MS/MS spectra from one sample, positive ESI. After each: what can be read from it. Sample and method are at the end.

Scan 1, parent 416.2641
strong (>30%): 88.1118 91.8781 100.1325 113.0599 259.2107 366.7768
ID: Tentative composition C21H38NO7+. Another ion of the same compound would help confirm this. The spectrum may be mixed. RT 19 s. Energy setting: 30.

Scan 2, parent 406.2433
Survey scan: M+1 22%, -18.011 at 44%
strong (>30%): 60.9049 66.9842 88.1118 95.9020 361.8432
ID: Tentative composition C19H36NO8+. This scan alone may not settle the call. Some main peaks are unassigned, so the spectrum may be mixed. RT 21 s. Energy setting: 30.

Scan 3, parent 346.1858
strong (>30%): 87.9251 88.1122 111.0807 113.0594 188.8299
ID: Tentative composition C16H28NO7+. Estimated probability 0.52. The spectrum may be mixed. RT 20 s. Energy setting: 30.
Fragment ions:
m/z 113.0594 C6H9O2+
m/z 111.0807 C7H11O+
m/z 88.1122 C5H14N+

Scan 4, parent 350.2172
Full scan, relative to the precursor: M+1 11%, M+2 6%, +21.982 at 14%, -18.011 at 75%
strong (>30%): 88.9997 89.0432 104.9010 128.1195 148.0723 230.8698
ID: Tentative composition C16H32NO7+. This scan alone may not settle the call. RT 21 s. Energy setting: 30.

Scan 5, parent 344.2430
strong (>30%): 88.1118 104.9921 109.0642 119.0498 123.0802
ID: Tentative composition C18H34NO5+. Estimated probability 0.54. The spectrum may be mixed. RT 20 s. Energy setting: 30.
Fragment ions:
m/z 123.0802 C8H11O+
m/z 119.0498 C8H7O+
m/z 109.0642 C7H9O+
m/z 88.1118 C5H14N+

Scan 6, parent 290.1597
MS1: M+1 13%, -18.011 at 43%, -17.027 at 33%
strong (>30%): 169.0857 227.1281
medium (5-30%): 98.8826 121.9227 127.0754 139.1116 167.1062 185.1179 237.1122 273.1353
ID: C13H24NO6+; most likely C13H20O6 as [M+NH4]+. No structure assigned. Estimated probability 0.87. RT 21 s. Energy setting: 30.
Fragment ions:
m/z 237.1122 C13H17O4+
m/z 227.1281 C12H19O4+
m/z 185.1179 C10H17O3+
m/z 169.0857 C9H13O3+
m/z 167.1062 C10H15O2+
m/z 139.1116 C9H15O+
m/z 127.0754 C7H11O2+
Structure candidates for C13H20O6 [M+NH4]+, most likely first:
6,8-dioxotridecanedioic acid, O=C(O)CCCCC(=O)CC(=O)CCCCC(=O)O: 0.05
CCC1CC(=O)OC(C)CC(=O)OC(C)CC(=O)O1: 0.03
CC(C)(CC(=O)CC(=O)CC(C)(C)C(=O)O)C(=O)O (in silico): 0.03
something else: 0.89

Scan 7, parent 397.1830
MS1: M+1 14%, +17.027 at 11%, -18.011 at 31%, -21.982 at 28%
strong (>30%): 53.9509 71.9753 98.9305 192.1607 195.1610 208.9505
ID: Ion formula C18H30NaO8+; adduct and structure open. Another ion of the same compound would help confirm this. Some main peaks are unassigned, so the spectrum may be mixed. RT 20 s. Energy setting: 30.

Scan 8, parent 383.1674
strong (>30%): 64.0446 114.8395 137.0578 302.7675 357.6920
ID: Tentative composition C17H28NaO8+. Another ion of the same compound would help confirm this. Some main peaks are unassigned, so the spectrum may be mixed. The spectrum may be mixed. RT 19 s. Energy setting: 30.

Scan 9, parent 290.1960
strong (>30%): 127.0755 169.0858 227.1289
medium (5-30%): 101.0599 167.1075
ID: C14H28NO5+; most likely C14H24O5 as [M+NH4]+. No structure assigned. Some main peaks are unassigned, so the spectrum may be mixed. The spectrum may be mixed. RT 18 s. Energy setting: 30.

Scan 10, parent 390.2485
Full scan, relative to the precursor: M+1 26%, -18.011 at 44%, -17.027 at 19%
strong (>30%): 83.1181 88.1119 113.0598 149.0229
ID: Tentative composition C19H36NO7+. Estimated probability 0.51. RT 21 s. Energy setting: 30.
Fragment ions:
m/z 149.0229 C8H5O3+
m/z 113.0598 C6H9O2+
m/z 88.1119 C5H14N+

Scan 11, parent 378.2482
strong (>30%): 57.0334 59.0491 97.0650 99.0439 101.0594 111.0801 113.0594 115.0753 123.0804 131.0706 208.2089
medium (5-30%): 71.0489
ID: C18H36NO7+; most likely C18H32O7 as [M+NH4]+. No structure assigned. Estimated probability 0.86. The spectrum may be mixed. RT 18 s. Energy setting: 30.
Fragment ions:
m/z 131.0706 C6H11O3+
m/z 123.0804 C8H11O+
m/z 115.0753 C6H11O2+
m/z 113.0594 C6H9O2+
m/z 111.0801 C7H11O+
m/z 101.0594 C5H9O2+
m/z 99.0439 C5H7O2+
m/z 97.0650 C6H9O+
m/z 71.0489 C4H7O+
m/z 59.0491 C3H7O+
m/z 57.0334 C3H5O+

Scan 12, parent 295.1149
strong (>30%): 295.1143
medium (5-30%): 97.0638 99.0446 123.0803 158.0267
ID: C13H20NaO6+; most likely C13H20O6 as [M+Na]+. No structure assigned. Another ion of the same compound would help confirm this. Estimated probability 0.86. The spectrum may be mixed. RT 18 s. Energy setting: 30.
Fragment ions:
m/z 295.1143 C13H20NaO6+ (precursor)
m/z 123.0803 C8H11O+
m/z 99.0446 C5H7O2+
m/z 97.0638 C6H9O+

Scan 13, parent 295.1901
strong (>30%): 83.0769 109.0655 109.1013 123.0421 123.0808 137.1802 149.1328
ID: Tentative composition C17H27O4+. Estimated probability 0.73. The spectrum may be mixed. RT 20 s. Energy setting: 30.
Fragment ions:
m/z 149.1328 C11H17+
m/z 123.0808 C8H11O+
m/z 109.1013 C8H13+
m/z 109.0655 C7H9O+

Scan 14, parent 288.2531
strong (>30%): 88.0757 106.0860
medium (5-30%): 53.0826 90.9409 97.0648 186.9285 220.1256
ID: Tentatively Lauryl diethanolamide, CCCCCCCCCCCC(=O)N(CCO)CCO or a related isomer (C16H33NO3, [M+H]+). Class: Fatty Acyls. Estimated probability 0.61. The spectrum may be mixed. RT 18 s. Energy setting: 30.
Fragment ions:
m/z 106.0860 C4H12NO2+
m/z 97.0648 C6H9O+
m/z 88.0757 C4H10NO+
Structure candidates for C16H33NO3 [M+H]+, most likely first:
Lauryl diethanolamide, CCCCCCCCCCCC(=O)N(CCO)CCO: 0.61
something else: 0.39

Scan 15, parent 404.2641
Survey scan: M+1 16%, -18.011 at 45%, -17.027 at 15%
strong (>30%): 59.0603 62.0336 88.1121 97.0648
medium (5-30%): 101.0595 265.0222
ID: Tentative composition C20H38NO7+. This scan alone may not settle the call. Estimated probability 0.88. RT 21 s. Energy setting: 30.
Fragment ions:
m/z 101.0595 C5H9O2+
m/z 97.0648 C6H9O+
m/z 88.1121 C5H14N+

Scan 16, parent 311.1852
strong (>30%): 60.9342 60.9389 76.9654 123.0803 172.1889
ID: Tentative composition C17H27O5+. Some main peaks are unassigned, so the spectrum may be mixed. The spectrum may be mixed. RT 19 s. Energy setting: 30.

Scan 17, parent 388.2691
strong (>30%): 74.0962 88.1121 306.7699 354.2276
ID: Tentative composition C20H38NO6+. Estimated probability 0.83. The spectrum may be mixed. RT 18 s. Energy setting: 30.
Fragment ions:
m/z 354.2276 C19H32NO5+
m/z 88.1121 C5H14N+
m/z 74.0962 C4H12N+
Structure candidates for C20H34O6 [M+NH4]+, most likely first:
TXB2, CCCCCC(O)C=CC1OC(O)CC(O)C1CC=CCCCC(=O)O: 0.14
something else: 0.86

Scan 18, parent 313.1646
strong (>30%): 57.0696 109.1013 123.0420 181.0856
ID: Tentative composition C16H25O6+. Estimated probability 0.90. The spectrum may be mixed. RT 20 s. Energy setting: 30.
Fragment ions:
m/z 181.0856 C10H13O3+
m/z 109.1013 C8H13+
m/z 57.0696 C4H9+
Structure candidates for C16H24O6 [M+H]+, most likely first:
c1ccc2c(c1)OCCOCCOCCOCCOCCO2: 0.15
something else: 0.85

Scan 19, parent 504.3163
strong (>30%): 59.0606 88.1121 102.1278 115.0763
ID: Tentative composition C25H46NO9+. Estimated probability 0.60. The spectrum may be mixed. RT 20 s. Energy setting: 30.
Fragment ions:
m/z 102.1278 C6H16N+
m/z 88.1121 C5H14N+
Structure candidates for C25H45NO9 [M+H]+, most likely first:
Pederin, C=C1CC(OC)(C(O)C(=O)NC(OC)C2CC(O)C(C)(C)C(CC(COC)OC)O2)OC(C)C1C: 0.38
something else: 0.62

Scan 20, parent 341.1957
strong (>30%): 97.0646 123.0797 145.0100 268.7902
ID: Tentative composition C18H29O6+. Estimated probability 0.61. The spectrum may be mixed. RT 18 s. Energy setting: 30.
Fragment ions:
m/z 123.0797 C8H11O+
m/z 97.0646 C6H9O+
Structure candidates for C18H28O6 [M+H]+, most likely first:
5,6-dihydro-pinolidoxin, CC=CC=CC(=O)OC1CCCCC(O)C(O)C(CCC)OC1=O: 0.10
something else: 0.90

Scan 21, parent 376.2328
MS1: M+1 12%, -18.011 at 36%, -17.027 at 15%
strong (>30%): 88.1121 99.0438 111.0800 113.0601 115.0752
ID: Tentative composition C18H34NO7+. Estimated probability 0.51. RT 21 s. Energy setting: 30.
Fragment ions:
m/z 115.0752 C6H11O2+
m/z 113.0601 C6H9O2+
m/z 111.0800 C7H11O+
m/z 99.0438 C5H7O2+
m/z 88.1121 C5H14N+

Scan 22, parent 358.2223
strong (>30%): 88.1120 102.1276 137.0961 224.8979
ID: Tentative composition C18H32NO6+. This scan alone may not settle the call. Estimated probability 0.84. The spectrum may be mixed. RT 18 s. Energy setting: 30.
Fragment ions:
m/z 137.0961 C9H13O+
m/z 102.1276 C6H16N+
m/z 88.1120 C5H14N+

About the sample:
Source: Caenorhabditis elegans
Mass spectrometer: Thermo Orbitrap ID-X Tribrid
Time: day 1 adult
Method: positive mode lipidomics, C18
Genotype: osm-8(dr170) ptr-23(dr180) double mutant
Material: whole worms (day 1 adults)
Medium: NGM plates with OP50, 51 mM NaCl
This injection: sample source: C.Elegans tissue
Data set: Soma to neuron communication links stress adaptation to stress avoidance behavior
